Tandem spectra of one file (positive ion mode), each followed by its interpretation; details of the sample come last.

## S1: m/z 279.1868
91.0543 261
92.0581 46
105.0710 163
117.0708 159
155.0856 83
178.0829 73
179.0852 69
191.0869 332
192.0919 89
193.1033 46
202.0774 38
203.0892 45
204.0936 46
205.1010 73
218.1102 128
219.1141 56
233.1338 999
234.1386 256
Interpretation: Low-mass fragments fit 155.0856 C12H11+, 117.0708 C9H9+, 105.0710 C8H9+, 91.0543 C7H7+. Possible markers: 91.0543 (benzyl or tropylium). Retention 4.2 min.

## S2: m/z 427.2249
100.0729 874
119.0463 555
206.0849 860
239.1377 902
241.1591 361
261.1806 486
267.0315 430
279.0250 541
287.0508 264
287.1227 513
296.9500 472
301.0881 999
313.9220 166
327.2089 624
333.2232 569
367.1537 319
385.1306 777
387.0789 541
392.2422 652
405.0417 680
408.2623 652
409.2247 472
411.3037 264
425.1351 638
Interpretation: Ion formula probably C21H34F2NaO5+. Another ion of the same compound would help confirm this. Retention 4.3 min.

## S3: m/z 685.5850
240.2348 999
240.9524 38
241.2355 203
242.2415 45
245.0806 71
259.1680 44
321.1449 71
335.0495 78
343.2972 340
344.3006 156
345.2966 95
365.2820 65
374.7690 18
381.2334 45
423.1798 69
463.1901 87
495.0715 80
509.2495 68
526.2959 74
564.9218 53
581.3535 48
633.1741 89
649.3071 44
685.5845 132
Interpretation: Ion formula probably C38H77N4O6+. Another ion of the same compound would help confirm this. Some main peaks are unassigned, so the spectrum may be mixed. Retention 4.7 min.

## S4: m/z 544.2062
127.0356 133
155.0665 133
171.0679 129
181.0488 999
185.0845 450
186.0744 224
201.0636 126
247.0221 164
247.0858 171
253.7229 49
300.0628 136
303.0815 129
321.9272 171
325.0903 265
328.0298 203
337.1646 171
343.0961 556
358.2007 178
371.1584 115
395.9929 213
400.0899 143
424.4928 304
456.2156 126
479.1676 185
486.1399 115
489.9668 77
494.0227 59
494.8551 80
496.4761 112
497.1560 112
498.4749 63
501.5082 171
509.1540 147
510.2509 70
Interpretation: Ion formula probably C24H34NO13+. A better scan would help confirm this. Retention 3.4 min.
Assigned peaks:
- 171.0679 C11H9NO+•
- 181.0488 C9H9O4+
- 185.0845 C12H11NO+•
- 186.0744 C8H12NO4+
- 201.0636 C8H11NO5+•
- 247.0221 C12H7O6+
- 325.0903 C15H17O8+
- 328.0298 C12H10NO10+
- 337.1646 C18H25O6+
- 358.2007 C21H28NO4+
- 371.1584 C17H25NO8+•
- 400.0899 C16H18NO11+
- 486.1399 C21H26O13+•
- 497.1560 C22H27NO12+•

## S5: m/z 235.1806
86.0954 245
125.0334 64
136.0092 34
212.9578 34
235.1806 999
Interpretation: Ion C14H23N2O+, likely [M+H]+ of C14H22N2O; structure open. Likely class: Benzene and substituted derivatives. Retention 3.6 min.
Assigned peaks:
- 86.0954 C5H12N+
- 235.1806 C14H23N2O+ (precursor)

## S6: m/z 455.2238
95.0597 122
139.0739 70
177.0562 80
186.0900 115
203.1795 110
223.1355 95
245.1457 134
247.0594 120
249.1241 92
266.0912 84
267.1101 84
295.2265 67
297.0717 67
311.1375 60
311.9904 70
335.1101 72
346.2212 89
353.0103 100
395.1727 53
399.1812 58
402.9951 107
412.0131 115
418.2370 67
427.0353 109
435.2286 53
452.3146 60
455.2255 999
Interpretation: Ion formula probably C21H36NaO9+. Another ion of the same compound would help confirm this. Retention 4.4 min.

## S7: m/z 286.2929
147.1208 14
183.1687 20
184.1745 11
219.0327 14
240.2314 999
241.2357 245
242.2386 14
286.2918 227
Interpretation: Ion C17H37N2O+, likely [M+H]+ of C17H36N2O; structure open. The selected precursor is its M+1 isotope peak. Retention 4.7 min.

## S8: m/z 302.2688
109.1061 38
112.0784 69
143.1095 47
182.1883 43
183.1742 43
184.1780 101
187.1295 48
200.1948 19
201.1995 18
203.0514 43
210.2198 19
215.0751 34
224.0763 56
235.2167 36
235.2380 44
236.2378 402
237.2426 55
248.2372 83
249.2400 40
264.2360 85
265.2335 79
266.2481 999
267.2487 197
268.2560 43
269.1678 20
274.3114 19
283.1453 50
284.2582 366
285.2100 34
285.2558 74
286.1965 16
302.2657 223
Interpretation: Ion C17H36NO3+, likely [M+H]+ of C17H35NO3; structure open. A better scan would help confirm this. Retention 4.7 min.
Chance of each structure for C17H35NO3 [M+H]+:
- 2-dodecyl-5-(hydroxymethyl)pyrrolidine-3,4-diol, CCCCCCCCCCCCC1NC(CO)C(O)C1O (6%)
- 2-(hydroxymethyl)-6-undecylpiperidine-3,4-diol, CCCCCCCCCCCC1CC(O)C(O)C(CO)N1 (5%)
- 2-(1-hydroxytridecyl)pyrrolidine-3,4-diol, CCCCCCCCCCCCC(O)C1NCC(O)C1O (4%)
- not listed (85%)
Assigned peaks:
- 183.1742 C12H23O+
- 236.2378 C16H30N+ (CH6O3 lost)
- 248.2372 C17H30N+ (3 H2O lost)
- 266.2481 C17H32NO+ (2 H2O lost)
- 284.2582 C17H34NO2+ (H2O lost)
- 302.2657 C17H36NO3+ (precursor)

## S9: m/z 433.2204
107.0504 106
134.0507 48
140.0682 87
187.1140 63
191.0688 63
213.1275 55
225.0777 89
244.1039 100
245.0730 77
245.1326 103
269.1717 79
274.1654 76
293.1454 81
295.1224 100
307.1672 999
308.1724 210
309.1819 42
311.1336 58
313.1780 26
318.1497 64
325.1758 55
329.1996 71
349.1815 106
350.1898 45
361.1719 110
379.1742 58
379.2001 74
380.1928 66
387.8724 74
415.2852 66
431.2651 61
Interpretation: Ion formula probably C24H33O7+. A better scan would help confirm this. Retention 3.8 min.
Chance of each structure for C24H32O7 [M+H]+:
- CCOC(=O)OC1(C(=O)CO)CCC2C3CCC4=CC(=O)C=CC4(C)C3C(O)CC21C (14%)
- CCOC(=O)OCC(=O)C1(O)CCC2C3CCC4=CC(=O)C=CC4(C)C3C(O)CC21C (3%)
- not listed (83%)
Assigned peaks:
- 191.0688 C11H11O3+
- 213.1275 C15H17O+
- 307.1672 C21H23O2+
- 349.1815 C23H25O3+ (CH8O4 lost)
- 379.1742 C20H27O7+ (C4H6 lost)

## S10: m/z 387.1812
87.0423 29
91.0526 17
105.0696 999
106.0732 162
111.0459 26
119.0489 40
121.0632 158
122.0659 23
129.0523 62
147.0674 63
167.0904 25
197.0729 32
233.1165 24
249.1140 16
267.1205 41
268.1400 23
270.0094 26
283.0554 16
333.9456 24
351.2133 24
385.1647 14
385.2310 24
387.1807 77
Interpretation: Ion C22H27O6+, likely [M+H]+ of C22H26O6; structure open. A better scan would help confirm this. Retention 4.9 min.
Chance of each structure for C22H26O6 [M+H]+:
- Cc1ccc(C2OC3COC(c4ccc(C)cc4)OC3C(C(O)CO)O2)cc1 (42%)
- Cc1ccccc1C1OC2COC(c3ccccc3C)OC2C(C(O)CO)O1 (6%)
- Cc1ccc(C2OCC(C3OC(c4ccc(C)cc4)OC3C(O)CO)O2)cc1 (3%)
- Cc1ccc(C2OCC(C(O)C(O)C3COC(c4ccc(C)cc4)O3)O2)cc1 (3%)
- not listed (46%)
Assigned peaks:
- 105.0696 C8H9+
- 119.0489 C8H7O+
- 267.1205 C14H19O5+
- 387.1807 C22H27O6+ (precursor)

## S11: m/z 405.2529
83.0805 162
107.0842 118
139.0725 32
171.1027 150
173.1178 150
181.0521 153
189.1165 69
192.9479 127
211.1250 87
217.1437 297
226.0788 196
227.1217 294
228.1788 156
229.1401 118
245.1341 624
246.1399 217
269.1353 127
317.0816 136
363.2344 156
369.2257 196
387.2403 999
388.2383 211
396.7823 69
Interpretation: Ion formula probably C26H33N2O2+. A better scan would help confirm this. Retention 4.3 min.

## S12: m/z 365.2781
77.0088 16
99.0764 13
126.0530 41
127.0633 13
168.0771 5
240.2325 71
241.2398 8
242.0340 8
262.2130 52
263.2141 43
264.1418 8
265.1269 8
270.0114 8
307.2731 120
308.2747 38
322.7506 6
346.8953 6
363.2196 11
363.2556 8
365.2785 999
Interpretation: [M+Na]+ of C19H38N2O3: Lauramidopropyl betaine, CCCCCCCCCCCC(=O)NCCC[N+](C)(C)CC(=O)[O-], or an isomer much like it. A better scan would help confirm this. Retention 4.7 min.
Chance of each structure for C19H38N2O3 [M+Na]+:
- Lauramidopropyl betaine, CCCCCCCCCCCC(=O)NCCC[N+](C)(C)CC(=O)[O-] (93%)
- not listed (7%)
Assigned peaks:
- 126.0530 C4H9NNaO2+
- 240.2325 C15H30NO+
- 262.2130 C15H29NNaO+
- 365.2785 C19H38N2NaO3+ (precursor)

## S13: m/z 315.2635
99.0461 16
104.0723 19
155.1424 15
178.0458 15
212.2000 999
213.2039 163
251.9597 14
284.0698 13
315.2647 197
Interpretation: Tentatively 2-[3-(decanoylamino)propyl-dimethylazaniumyl]acetate, CCCCCCCCCC(=O)NCCC[N+](C)(C)CC(=O)[O-] (C17H34N2O3, [M+H]+). Retention 4.1 min.
Chance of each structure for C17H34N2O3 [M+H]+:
- 2-[3-(decanoylamino)propyl-dimethylazaniumyl]acetate, CCCCCCCCCC(=O)NCCC[N+](C)(C)CC(=O)[O-] (54%)
- not listed (46%)
Assigned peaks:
- 212.2000 C13H26NO+
- 315.2647 C17H35N2O3+ (precursor)

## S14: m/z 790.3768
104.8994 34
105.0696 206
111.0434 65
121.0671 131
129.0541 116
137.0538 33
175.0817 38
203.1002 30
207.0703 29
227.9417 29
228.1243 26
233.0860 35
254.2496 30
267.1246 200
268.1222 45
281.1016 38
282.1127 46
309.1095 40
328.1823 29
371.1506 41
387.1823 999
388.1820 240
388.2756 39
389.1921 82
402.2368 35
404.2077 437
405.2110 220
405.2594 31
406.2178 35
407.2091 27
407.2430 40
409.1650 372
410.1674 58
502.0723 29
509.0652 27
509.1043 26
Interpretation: Ion formula probably C44H56NO12+. Another ion of the same compound would help confirm this. Retention 4.8 min.
Assigned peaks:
- 105.0696 C8H9+
- 111.0434 C6H7O2+
- 129.0541 C6H9O3+
- 267.1246 C17H17NO2+•
- 282.1127 C17H16NO3+
- 309.1095 C19H17O4+
- 371.1506 C21H23O6+
- 388.1820 C14H30NO11+
- 389.1921 C29H25O+
- 404.2077 C22H30NO6+
- 405.2110 C19H33O9+
- 407.2430 C23H35O6+
- 409.1650 C24H25O6+

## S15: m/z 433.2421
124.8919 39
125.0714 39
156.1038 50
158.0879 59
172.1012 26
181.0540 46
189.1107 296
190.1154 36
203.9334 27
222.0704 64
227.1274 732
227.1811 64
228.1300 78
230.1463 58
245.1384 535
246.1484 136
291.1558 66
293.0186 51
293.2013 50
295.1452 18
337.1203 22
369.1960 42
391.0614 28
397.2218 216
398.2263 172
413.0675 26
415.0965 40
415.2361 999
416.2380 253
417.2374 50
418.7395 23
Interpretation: Ion formula probably C21H37O9+. A better scan would help confirm this. Retention 4.5 min.
Assigned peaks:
- 189.1107 C9H17O4+
- 227.1274 C12H19O4+
- 245.1384 C12H21O5+
- 397.2218 C21H33O7+ (2 H2O lost)

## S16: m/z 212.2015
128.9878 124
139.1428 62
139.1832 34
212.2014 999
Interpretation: Ion formula probably C13H26NO+. Retention 4.1 min.

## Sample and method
Species: Homo sapiens
MS platform: maXis
Preparation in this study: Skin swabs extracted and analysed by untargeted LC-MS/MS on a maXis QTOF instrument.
Clinical group: psoriasis
Material: skin swab
Dataset: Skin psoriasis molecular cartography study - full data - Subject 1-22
Keywords: Skin, Psoriasis
Repository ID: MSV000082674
